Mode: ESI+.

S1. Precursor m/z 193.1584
135.044 : 100% | 135.117 : 98% <C10H15+ (loss of C3H6O)> | 81.070 : 67% <C6H9+> | 93.070 : 55% <C7H9+> | 133.101 : 51% <C10H13+ (loss of C3H8O)> | 109.101 : 45% <C8H13+ (loss of C5H8O)> | 107.086 : 43% <C8H11+ (loss of C5H10O)> | 119.085 : 39% <C9H11+ (loss of C4H10O)> | 107.960 : 35% | 149.060 : 28%
58.066 : 28% | 95.086 : 27% <C7H11+ (loss of C6H10O)> | 149.132 : 27% <C11H17+ (loss of C2H4O)> | 170.973 : 25% | 175.148 : 25% <C13H19+ (loss of H2O)> | 130.017 : 25% | 109.959 : 24% | 89.060 : 23%
Call: Ion formula C13H21O+; adduct and structure open. tR 3.4 min.
Candidates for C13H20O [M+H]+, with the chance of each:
  10% beta-ionone, CC(=O)C=CC1=C(C)CCCC1(C)C
  90% none of these

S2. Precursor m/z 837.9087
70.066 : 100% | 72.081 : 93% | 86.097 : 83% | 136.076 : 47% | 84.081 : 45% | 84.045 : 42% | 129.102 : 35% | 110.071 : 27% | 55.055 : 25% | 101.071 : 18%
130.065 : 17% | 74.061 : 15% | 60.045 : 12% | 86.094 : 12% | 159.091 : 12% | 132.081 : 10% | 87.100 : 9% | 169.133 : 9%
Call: Small ions: 169.133 C9H17N2O+, 159.091 C10H11N2+, 136.076 C8H10NO+, 132.081 C9H10N+, 130.065 C9H8N+, 129.102 C6H13N2O+, 110.071 C5H8N3+, 101.071 C4H9N2O+, 86.097 C5H12N+, 84.081 C5H10N+, 84.045 C4H6NO+, 74.061 C3H8NO+. tR 3.5 min.

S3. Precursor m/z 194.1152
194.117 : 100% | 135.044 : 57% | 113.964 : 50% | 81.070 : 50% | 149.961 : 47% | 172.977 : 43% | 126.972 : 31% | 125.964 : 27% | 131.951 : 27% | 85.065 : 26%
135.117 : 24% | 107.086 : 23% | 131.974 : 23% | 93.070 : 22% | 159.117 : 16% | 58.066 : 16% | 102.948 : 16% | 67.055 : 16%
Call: Reads as inorganic or metal-containing ion. A better scan would help confirm this. tR 3.5 min.

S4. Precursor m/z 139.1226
139.123 : 100% <C8H15N2+ (precursor)> | 74.097 : 35% <C4H12N+ (loss of C4H3N)> | 56.965 : 28% | 113.964 : 16% | 70.066 : 15% <C4H8N+ (loss of C4H7N)> | 111.968 : 11% | 97.076 : 11% <C5H9N2+ (loss of C3H6)> | 98.097 : 10% <C6H12N+ (loss of C2H3N)> | 116.972 : 10% | 72.938 : 6%
96.081 : 6% <C6H10N+ (loss of C2H5N)> | 95.086 : 5% <C7H11+ (loss of CH4N2)> | 98.984 : 5% | 111.092 : 5% <C6H11N2+ (loss of C2H4)> | 98.962 : 4% | 72.081 : 4% <C4H10N+ (loss of C4H5N)> | 97.065 : 4% | 124.112 : 4%
Call: Ion formula C8H15N2+; adduct and structure open. A better scan would help confirm this. tR 3.5 min.
Candidates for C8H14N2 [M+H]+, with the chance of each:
  28% 3-(diethylamino)but-2-enenitrile, CCN(CC)C(C)=CC#N
  72% none of these

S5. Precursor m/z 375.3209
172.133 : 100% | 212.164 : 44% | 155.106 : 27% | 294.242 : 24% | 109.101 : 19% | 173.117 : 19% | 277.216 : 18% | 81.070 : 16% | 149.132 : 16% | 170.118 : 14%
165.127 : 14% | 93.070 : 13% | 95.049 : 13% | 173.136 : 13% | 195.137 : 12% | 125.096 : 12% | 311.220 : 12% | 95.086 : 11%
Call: Small ions: 170.118 C9H16NO2+, 165.127 C11H17O+, 155.106 C9H15O2+, 149.132 C11H17+, 125.096 C8H13O+, 109.101 C8H13+, 95.086 C7H11+, 95.049 C6H7O+, 93.070 C7H9+, 81.070 C6H9+. tR 3.5 min.

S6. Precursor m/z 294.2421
209.117 : 100% | 95.086 : 28% <C7H11+> | 127.112 : 28% <C8H15O+> | 277.216 : 28% <C18H29O2+ (loss of NH3)> | 125.060 : 24% <C7H9O2+> | 90.977 : 24% | 107.086 : 24% <C8H11+> | 121.101 : 21% <C9H13+> | 81.070 : 18% <C6H9+> | 163.112 : 18% <C11H15O+>
170.117 : 17% <C9H16NO2+> | 99.081 : 16% <C6H11O+> | 155.106 : 16% <C9H15O2+> | 67.055 : 15% <C5H7+> | 109.101 : 14% <C8H13+> | 135.117 : 13% <C10H15+> | 147.117 : 13% <C11H15+> | 93.070 : 12% <C7H9+>
Call: Likely formula C18H28O2 ([M+NH4]+, ion C18H32NO2+). tR 3.5 min.

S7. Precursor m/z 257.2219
212.164 : 100% <C12H22NO2+ (loss of C2H7N)> | 195.137 : 50% | 149.132 : 37% <C11H17+> | 217.080 : 33% | 159.116 : 30% | 81.070 : 27% <C6H9+> | 177.127 : 22% | 93.070 : 21% <C7H9+> | 67.055 : 17% <C5H7+> | 213.168 : 17%
135.117 : 13% <C10H15+> | 97.065 : 10% <C6H9O+> | 196.141 : 10% | 121.101 : 9% <C9H13+> | 133.101 : 9% <C10H13+> | 111.081 : 9% <C7H11O+> | 229.074 : 8% | 107.086 : 8% <C8H11+>
Call: Ion formula probably C14H29N2O2+. This ion alone may not settle the call. tR 3.6 min.

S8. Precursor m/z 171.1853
100.112 : 100% <C6H14N+ (loss of C4H9N)> | 109.101 : 64% | 142.146 : 52% | 67.055 : 31% <C5H7+> | 155.106 : 17% | 113.107 : 16% <C6H13N2+ (loss of C4H10)> | 95.086 : 15% | 72.081 : 10% <C4H10N+ (loss of C6H13N)> | 171.185 : 10% <C10H23N2+ (precursor)> | 86.097 : 9% <C5H12N+ (loss of C5H11N)>
137.096 : 8% | 130.966 : 7% | 148.977 : 7% | 119.086 : 6% | 101.116 : 6% | 93.070 : 6% <C7H9+ (loss of C3H14N2)> | 143.150 : 5% | 128.143 : 5% <C8H18N+ (loss of C2H5N)>
Call: Likely formula C10H22N2 ([M+H]+, ion C10H23N2+). tR 3.6 min.

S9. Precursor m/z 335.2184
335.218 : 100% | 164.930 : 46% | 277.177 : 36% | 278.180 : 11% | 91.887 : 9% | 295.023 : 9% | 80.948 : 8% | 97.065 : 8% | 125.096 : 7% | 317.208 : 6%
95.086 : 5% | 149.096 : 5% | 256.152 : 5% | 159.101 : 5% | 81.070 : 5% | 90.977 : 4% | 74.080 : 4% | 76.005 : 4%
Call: Likely formula C18H32O4 ([M+Na]+, ion C18H32NaO4+). tR 3.6 min.

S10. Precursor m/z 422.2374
213.112 : 100% <C11H17O4+> | 387.201 : 51% <C19H31O8+ (loss of H2O + NH3)> | 83.086 : 41% <C6H11+> | 245.138 : 35% <C12H21O5+> | 231.123 : 28% <C11H19O5+> | 175.096 : 26% <C8H15O4+> | 227.128 : 26% <C12H19O4+> | 111.081 : 22% <C7H11O+> | 143.070 : 19% <C7H11O3+> | 157.086 : 17% <C8H13O3+>
214.115 : 16% | 217.106 : 16% <C10H17O5+> | 125.096 : 15% <C8H13O+> | 69.070 : 13% <C5H9+> | 388.204 : 11% | 125.059 : 10% <C7H9O2+> | 232.126 : 10% | 189.112 : 9% <C9H17O4+>
Call: Ion formula probably C19H36NO9+. tR 3.6 min.

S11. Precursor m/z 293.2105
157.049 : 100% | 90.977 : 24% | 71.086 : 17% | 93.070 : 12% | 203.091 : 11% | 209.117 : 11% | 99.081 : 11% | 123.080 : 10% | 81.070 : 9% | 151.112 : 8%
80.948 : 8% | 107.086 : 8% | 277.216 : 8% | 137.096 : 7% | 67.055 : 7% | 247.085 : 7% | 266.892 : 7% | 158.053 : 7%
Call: Ion formula C18H29O3+; adduct and structure open. Some main peaks are unassigned, so the spectrum may be mixed. tR 3.6 min.

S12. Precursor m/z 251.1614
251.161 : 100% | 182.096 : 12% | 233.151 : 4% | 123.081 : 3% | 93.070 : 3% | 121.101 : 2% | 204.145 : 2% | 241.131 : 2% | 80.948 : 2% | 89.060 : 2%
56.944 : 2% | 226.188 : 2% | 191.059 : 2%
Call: Ion formula probably C13H24NaO3+. A better scan would help confirm this. tR 3.7 min.

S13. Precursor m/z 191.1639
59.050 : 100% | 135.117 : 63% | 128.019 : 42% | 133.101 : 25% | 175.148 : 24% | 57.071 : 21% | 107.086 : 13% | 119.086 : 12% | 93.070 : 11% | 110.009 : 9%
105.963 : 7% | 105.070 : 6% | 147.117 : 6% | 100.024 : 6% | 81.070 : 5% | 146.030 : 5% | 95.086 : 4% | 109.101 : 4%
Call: Likely formula C10H22O3 ([M+H]+, ion C10H23O3+). tR 3.7 min.

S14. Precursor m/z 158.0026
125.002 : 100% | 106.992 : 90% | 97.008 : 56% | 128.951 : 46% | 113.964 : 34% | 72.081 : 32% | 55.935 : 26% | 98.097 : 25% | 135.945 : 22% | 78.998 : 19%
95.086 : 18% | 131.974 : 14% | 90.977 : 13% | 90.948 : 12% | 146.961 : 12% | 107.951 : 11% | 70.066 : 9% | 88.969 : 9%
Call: No confident match or formula. tR 3.7 min.

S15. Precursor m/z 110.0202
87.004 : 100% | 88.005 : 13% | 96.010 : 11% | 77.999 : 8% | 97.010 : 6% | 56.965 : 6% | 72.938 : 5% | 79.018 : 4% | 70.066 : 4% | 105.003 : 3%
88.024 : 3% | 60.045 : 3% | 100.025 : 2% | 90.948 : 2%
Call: Probably not a sample metabolite as such: magnesium adduct ion, MgC2H4N3O+. A better scan would help confirm this. tR 3.7 min.

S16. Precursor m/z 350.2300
350.230 : 100% <C18H33NNaO4+ (precursor)> | 250.141 : 13% <C12H21NNaO3+> | 194.115 : 5% <C9H17NNaO2+> | 283.089 : 4% | 149.096 : 3% <C10H13O+> | 74.097 : 2% <C4H12N+> | 99.044 : 2% <C5H7O2+> | 251.144 : 2% | 85.102 : 2% <C6H13+> | 315.196 : 2%
186.066 : 2% | 81.070 : 2% <C6H9+> | 91.887 : 1% | 293.173 : 1% <C15H26NaO4+ (loss of C3H7N)> | 95.086 : 1% <C7H11+> | 175.008 : 1% | 107.086 : 1% <C8H11+> | 119.085 : 1% <C9H11+>
Call: Ion formula probably C18H33NNaO4+. A better scan would help confirm this. tR 3.7 min.

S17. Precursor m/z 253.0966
182.096 : 100% <C13H12N+ (loss of C2HNO2)> | 183.100 : 17% | 225.102 : 15% <C14H13N2O+ (loss of CO)> | 253.097 : 13% <C15H13N2O2+ (precursor)> | 104.050 : 6% <C7H6N+> | 226.105 : 2%
Call: Likely phenytoin, O=C1NC(=O)C(c2ccccc2)(c2ccccc2)N1 (C15H12N2O2, [M+H]+). Class: Azolidines. tR 3.7 min.
Candidates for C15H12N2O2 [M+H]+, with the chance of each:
  74% phenytoin, O=C1NC(=O)C(c2ccccc2)(c2ccccc2)N1
  7% 5-imino-4,4-diphenyl-1,3-oxazolidin-2-one, N=C1OC(=O)NC1(c1ccccc1)c1ccccc1
  6% 5,5-diphenylpyrazolidine-3,4-dione, O=C1NNC(c2ccccc2)(c2ccccc2)C1=O
  4% 6,6-diphenyl-4H-1,3,4-oxadiazin-5-one, O=C1NN=COC1(c1ccccc1)c1ccccc1
  9% none of these

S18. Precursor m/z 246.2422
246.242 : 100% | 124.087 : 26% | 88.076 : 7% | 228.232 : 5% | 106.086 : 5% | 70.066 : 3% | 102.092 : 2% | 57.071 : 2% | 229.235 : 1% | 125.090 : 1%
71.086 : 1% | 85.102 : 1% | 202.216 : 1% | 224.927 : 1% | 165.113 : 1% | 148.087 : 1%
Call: Ion formula C14H32NO2+; adduct and structure open. tR 3.7 min.

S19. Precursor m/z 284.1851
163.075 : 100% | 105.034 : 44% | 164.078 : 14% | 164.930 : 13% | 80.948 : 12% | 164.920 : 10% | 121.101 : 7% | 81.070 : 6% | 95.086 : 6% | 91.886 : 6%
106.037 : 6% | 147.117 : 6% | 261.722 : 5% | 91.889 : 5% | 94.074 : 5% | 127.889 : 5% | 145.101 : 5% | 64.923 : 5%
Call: Likely formula C15H22O4 ([M+NH4]+, ion C15H26NO4+). Some main peaks are unassigned, so the spectrum may be mixed. tR 3.7 min.

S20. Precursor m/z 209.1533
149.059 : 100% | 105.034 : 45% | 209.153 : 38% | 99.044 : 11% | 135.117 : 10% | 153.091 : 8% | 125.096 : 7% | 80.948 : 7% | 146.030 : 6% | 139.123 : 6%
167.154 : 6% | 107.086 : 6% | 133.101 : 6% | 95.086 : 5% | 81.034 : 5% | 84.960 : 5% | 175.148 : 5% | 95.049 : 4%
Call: Ion formula probably C13H21O2+. Some main peaks are unassigned, so the spectrum may be mixed. tR 3.7 min.

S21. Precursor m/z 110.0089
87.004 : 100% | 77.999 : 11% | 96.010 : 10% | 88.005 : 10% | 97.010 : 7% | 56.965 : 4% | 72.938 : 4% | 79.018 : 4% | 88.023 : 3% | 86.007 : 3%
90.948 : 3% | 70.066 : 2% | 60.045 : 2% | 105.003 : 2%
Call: Probably not a sample metabolite as such: magnesium adduct ion, MgC3H4NO2+. tR 3.7 min.

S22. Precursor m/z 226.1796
90.977 : 100% | 180.174 : 73% <C12H22N+ (loss of CH2O2)> | 226.180 : 66% <C13H24NO2+ (precursor)> | 163.148 : 34% <C12H19+ (loss of CH5NO2)> | 209.153 : 29% <C13H21O2+ (loss of NH3)> | 83.086 : 26% <C6H11+> | 81.070 : 25% <C6H9+> | 107.086 : 24% <C8H11+> | 69.070 : 20% <C5H9+> | 95.086 : 19% <C7H11+>
121.101 : 19% <C9H13+> | 97.101 : 17% <C7H13+> | 208.169 : 17% <C13H22NO+ (loss of H2O)> | 93.070 : 15% <C7H9+> | 84.960 : 13% | 162.007 : 13% | 55.055 : 12% <C4H7+> | 173.132 : 12% <C13H17+ (loss of 2 H2O + NH3)>
Call: Ion formula probably C13H24NO2+. tR 3.8 min.

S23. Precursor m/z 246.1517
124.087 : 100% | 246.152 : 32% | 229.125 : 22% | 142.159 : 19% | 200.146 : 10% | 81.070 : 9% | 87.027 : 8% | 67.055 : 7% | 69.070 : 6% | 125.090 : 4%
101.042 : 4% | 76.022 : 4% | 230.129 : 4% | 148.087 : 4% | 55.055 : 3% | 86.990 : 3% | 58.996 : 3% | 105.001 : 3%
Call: Ion formula C12H24NO2S+; adduct and structure open. tR 3.9 min.

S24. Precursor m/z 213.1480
81.070 : 100% <C6H9+> | 95.086 : 78% <C7H11+> | 67.055 : 53% <C5H7+> | 93.070 : 46% <C7H9+> | 149.132 : 33% <C11H17+ (loss of CH2O2 + H2O)> | 133.101 : 30% <C10H13+ (loss of C2H8O3)> | 83.086 : 30% <C6H11+> | 161.132 : 30% | 107.086 : 24% <C8H11+> | 100.112 : 24%
69.070 : 21% <C5H9+> | 135.117 : 21% <C10H15+ (loss of C2H6O3)> | 159.116 : 20% <C12H15+ (loss of 3 H2O)> | 97.065 : 20% <C6H9O+> | 79.055 : 20% <C6H7+> | 121.101 : 17% <C9H13+ (loss of C3H8O3)> | 72.081 : 16% | 88.076 : 15%
Call: Likely formula C12H20O3 ([M+H]+, ion C12H21O3+). tR 3.9 min.

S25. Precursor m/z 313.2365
74.097 : 100% | 109.101 : 24% <C8H13+> | 67.055 : 23% <C5H7+> | 81.070 : 21% <C6H9+> | 173.117 : 17% <C9H17O3+> | 277.216 : 13% <C18H29O2+ (loss of 2 H2O)> | 155.107 : 13% <C9H15O2+> | 93.070 : 13% <C7H9+> | 95.086 : 12% <C7H11+> | 128.143 : 11%
125.096 : 11% <C8H13O+> | 107.086 : 9% <C8H11+> | 149.132 : 9% <C11H17+> | 121.101 : 8% <C9H13+> | 69.070 : 8% <C5H9+> | 295.227 : 8% <C18H31O3+ (loss of H2O)> | 149.059 : 8% <C9H9O2+> | 97.102 : 7% <C7H13+>
Call: Likely formula C18H32O4 ([M+H]+, ion C18H33O4+). tR 3.9 min.

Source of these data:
Species: Homo sapiens
Mass spectrometer: Q Exactive
Study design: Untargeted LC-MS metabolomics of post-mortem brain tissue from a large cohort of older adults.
Material: brain tissue
Dataset: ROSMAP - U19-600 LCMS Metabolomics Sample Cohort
Tags: brain
